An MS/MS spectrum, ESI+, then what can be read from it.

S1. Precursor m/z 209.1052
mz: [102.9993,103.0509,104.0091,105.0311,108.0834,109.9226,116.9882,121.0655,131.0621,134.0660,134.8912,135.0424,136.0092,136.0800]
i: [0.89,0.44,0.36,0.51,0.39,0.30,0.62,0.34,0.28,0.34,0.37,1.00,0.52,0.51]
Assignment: No confident match or formula. Retention 14 s.

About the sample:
Listed for the study as a whole: rat, mouse
Mass spectrometer: 6530 QTOF/MS
Preparation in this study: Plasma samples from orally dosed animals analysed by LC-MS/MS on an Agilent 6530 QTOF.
Time: 1 h
Material: plasma
Study: sildenafil oral dosing in vivo data at rat, mouse
